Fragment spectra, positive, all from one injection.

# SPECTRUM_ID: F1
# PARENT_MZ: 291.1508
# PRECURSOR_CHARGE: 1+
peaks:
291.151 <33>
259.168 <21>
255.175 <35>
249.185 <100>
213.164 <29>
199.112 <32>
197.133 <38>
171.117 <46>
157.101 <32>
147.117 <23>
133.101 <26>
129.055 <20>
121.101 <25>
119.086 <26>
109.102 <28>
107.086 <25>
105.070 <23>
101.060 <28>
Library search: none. No confident formula. Mass differences fit HCl to 255.175. Small ions: 171.117 C13H15+, 157.101 C12H13+, 147.117 C11H15+, 133.101 C10H13+, 121.101 C9H13+, 119.086 C9H11+, 109.102 C8H13+, 107.086 C8H11+, 105.070 C8H9+. Observed at 10.6 min.

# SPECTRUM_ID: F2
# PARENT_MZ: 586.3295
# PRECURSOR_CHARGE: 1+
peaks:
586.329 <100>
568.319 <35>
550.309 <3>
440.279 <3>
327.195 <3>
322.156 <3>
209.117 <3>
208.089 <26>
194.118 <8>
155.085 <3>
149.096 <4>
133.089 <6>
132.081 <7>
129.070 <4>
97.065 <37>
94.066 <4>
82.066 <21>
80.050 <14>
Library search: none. No confident formula. Small ions: 149.096 C10H13O+, 132.081 C9H10N+, 129.070 C10H9+, 97.065 C6H9O+, 94.066 C6H8N+, 82.066 C5H8N+, 80.050 C5H6N+. Observed at 10.6 min.

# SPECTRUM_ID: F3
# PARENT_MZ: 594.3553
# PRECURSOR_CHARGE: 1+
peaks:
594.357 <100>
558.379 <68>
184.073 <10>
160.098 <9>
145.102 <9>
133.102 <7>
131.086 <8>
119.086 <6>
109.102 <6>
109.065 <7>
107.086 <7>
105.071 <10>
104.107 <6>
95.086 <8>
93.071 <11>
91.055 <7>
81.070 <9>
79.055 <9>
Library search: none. No confident formula. Small ions: 160.098 C7H14NO3+, 145.102 C11H13+, 131.086 C10H11+, 119.086 C9H11+, 109.102 C8H13+, 109.065 C7H9O+, 107.086 C8H11+, 105.071 C8H9+, 104.107 C5H14NO+, 95.086 C7H11+, 93.071 C7H9+, 91.055 C7H7+, 81.070 C6H9+. Observed at 10.6 min.

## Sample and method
Source given for the study: environmental samples
Acquired on: Q Exactive
Preparation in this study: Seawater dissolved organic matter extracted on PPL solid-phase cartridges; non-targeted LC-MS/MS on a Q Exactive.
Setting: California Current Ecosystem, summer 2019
Extract: PPL solid-phase extraction
Material: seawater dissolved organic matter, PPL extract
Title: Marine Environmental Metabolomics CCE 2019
